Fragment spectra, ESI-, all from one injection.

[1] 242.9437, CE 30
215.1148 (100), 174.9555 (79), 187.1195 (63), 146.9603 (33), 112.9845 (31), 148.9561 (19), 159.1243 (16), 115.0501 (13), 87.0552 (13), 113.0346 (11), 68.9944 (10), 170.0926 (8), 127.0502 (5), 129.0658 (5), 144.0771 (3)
No formula scored well. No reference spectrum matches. The spectrum may be mixed. tR 959 s.

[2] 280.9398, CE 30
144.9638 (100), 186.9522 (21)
Reads as inorganic or metal-containing ion. tR 960 s.

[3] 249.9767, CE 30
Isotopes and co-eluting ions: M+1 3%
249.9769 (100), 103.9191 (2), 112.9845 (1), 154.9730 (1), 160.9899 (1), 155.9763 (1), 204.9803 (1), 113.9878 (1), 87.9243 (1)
Reads as inorganic or metal-containing ion. tR 960 s.

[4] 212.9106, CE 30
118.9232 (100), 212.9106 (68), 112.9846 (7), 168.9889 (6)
Reads as inorganic or metal-containing ion. tR 960 s.

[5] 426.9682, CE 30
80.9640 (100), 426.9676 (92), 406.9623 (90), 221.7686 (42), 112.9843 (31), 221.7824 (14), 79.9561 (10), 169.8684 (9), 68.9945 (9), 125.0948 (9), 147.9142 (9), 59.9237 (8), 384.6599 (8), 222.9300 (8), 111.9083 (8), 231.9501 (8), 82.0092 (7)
Reads as inorganic or metal-containing ion. tR 960 s.

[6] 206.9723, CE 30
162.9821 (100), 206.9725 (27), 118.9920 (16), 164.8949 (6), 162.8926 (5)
Reads as inorganic or metal-containing ion. tR 961 s.

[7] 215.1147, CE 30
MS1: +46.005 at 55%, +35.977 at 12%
187.1196 (100, C7H15N4O2-), 159.1243 (65, C6H15N4O-), 215.1149 (28, precursor), 120.9215 (16), 87.0552 (14), 113.0346 (8, C4H5N2O2-), 112.9845 (6), 142.0977 (4, C6H12N3O-), 129.0658 (4, C5H9N2O2-), 118.9230 (4), 116.0819 (4), 120.9271 (4), 98.9556 (4), 99.0554 (3), 142.9455 (3)
Ion formula probably C8H15N4O3-. Another ion of the same compound would help confirm this. tR 961 s.

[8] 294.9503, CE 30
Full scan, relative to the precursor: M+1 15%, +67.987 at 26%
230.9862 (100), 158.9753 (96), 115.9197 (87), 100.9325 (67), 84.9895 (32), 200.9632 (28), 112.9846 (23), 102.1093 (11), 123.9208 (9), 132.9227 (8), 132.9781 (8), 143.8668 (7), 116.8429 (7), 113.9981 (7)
Reads as inorganic or metal-containing ion. tR 962 s.

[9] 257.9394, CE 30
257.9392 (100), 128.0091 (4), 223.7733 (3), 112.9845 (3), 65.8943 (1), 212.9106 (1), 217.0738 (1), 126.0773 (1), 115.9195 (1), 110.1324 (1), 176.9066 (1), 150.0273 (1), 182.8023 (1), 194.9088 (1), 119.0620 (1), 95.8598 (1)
Reads as inorganic or metal-containing ion. tR 962 s.

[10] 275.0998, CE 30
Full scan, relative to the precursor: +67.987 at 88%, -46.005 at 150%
229.0943 (100, C8H13N4O4-), 115.9197 (56), 113.0345 (49, C4H5N2O2-), 115.0503 (45, C4H7N2O2-), 201.0990 (27, C7H13N4O3-), 100.9324 (26), 158.9746 (19), 223.7692 (16), 87.0552 (14), 184.9184 (13), 139.0008 (13), 199.8508 (11), 223.7543 (11), 112.9845 (10), 236.1345 (8), 73.0110 (8), 59.0525 (8), 183.1239 (7), 252.7657 (7), 229.1315 (7), 55.9940 (7)
Ion formula probably C9H15N4O6-. tR 962 s.

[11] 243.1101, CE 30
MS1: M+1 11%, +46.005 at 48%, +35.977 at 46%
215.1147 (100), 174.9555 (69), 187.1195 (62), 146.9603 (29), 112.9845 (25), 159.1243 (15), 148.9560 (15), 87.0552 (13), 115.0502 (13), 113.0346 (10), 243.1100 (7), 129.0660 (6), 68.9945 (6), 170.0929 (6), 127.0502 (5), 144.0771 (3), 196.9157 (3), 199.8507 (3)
Probably not a sample metabolite as such: magnesium adduct ion, MgC11H15N4O-. tR 963 s.

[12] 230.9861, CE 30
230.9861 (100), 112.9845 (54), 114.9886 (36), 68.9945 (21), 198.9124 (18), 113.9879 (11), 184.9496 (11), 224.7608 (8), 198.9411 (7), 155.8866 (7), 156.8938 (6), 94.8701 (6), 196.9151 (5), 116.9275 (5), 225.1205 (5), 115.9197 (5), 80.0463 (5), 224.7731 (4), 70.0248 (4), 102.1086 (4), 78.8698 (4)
Reads as inorganic or metal-containing ion. tR 963 s.

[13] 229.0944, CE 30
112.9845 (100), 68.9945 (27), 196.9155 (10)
Ion formula probably C8H13N4O4-. Another ion of the same compound would help confirm this. Some main peaks are unassigned, so the spectrum may be mixed. The spectrum may be mixed. tR 963 s.

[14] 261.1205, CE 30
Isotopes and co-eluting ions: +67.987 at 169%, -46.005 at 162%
187.1194 (100, C7H15N4O2-), 215.1145 (99, C8H15N4O3-), 128.8822 (52), 146.9226 (45), 90.9322 (38), 224.0558 (16), 159.1241 (15, C6H15N4O-), 112.9845 (14), 223.9610 (13), 87.0551 (12), 224.0420 (11), 90.9295 (9), 115.0027 (9, C4H3O4-)
Ion formula probably C9H17N4O5-. tR 963 s.

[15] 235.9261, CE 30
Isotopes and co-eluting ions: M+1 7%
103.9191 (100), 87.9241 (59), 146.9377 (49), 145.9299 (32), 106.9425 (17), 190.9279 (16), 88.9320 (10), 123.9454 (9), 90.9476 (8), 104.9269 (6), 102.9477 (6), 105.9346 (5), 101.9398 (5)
Reads as inorganic or metal-containing ion. tR 963 s.

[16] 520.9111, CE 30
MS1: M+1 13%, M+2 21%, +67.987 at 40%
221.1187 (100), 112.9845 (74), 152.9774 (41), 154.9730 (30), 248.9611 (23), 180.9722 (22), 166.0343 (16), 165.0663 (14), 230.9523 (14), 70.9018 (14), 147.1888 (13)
Reads as inorganic or metal-containing ion. tR 963 s.

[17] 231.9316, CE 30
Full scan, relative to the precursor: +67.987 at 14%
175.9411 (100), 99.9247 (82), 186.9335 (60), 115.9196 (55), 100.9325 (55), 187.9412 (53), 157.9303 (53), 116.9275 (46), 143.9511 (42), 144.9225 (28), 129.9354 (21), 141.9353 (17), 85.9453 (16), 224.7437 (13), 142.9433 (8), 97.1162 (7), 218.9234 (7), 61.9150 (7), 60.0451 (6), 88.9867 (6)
Reads as inorganic or metal-containing ion. tR 964 s.

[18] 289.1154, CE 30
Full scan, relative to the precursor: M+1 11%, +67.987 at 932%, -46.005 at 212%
215.1147 (100, C8H15N4O3-), 243.1096 (45, C9H15N4O4-), 221.0858 (27), 115.0502 (24, C4H7N2O2-), 174.9554 (23), 187.1194 (15, C7H15N4O2-), 221.0994 (14), 115.9198 (9), 158.9779 (9), 113.0346 (8, C4H5N2O2-), 100.9326 (6), 127.0509 (6, C5H7N2O2-), 87.0553 (6, C3H7N2O-), 68.9065 (5), 180.1525 (5), 115.9106 (5), 186.0750 (5)
Ion formula probably C10H17N4O6-. Class: Carboxylic acids and derivatives. tR 964 s.

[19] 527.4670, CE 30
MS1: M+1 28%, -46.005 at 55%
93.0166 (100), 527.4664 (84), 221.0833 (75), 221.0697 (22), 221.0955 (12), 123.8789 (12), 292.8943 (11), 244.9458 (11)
Ion formula C32H63O5-; adduct and structure open. Another ion of the same compound would help confirm this. tR 964 s.

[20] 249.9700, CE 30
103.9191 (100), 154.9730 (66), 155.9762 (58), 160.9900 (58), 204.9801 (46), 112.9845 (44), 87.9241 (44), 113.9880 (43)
Reads as inorganic or metal-containing ion. The spectrum may be mixed. tR 964 s.

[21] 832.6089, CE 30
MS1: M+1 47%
281.2486 (100, C18H33O2-), 283.2640 (36, C18H35O2-), 550.9499 (10), 192.9750 (9, CH6O9P-), 113.9764 (9), 315.9369 (8), 103.9793 (8), 193.2430 (8)
Ion formula probably C45H87NO10P-. tR 964 s.

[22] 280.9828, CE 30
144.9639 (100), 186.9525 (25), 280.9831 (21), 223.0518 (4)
Reads as inorganic or metal-containing ion. The spectrum may be mixed. tR 964 s.

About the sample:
Instrument: Thermo Q Exactive HF-X Orbitrap
Method: reversed phase C30, polarity switching
Run type: pooled QC
Sample metadata: material: Blood (plasma); sec fraction: QC Pool; sample source: Plasma VLDL Fraction
Project: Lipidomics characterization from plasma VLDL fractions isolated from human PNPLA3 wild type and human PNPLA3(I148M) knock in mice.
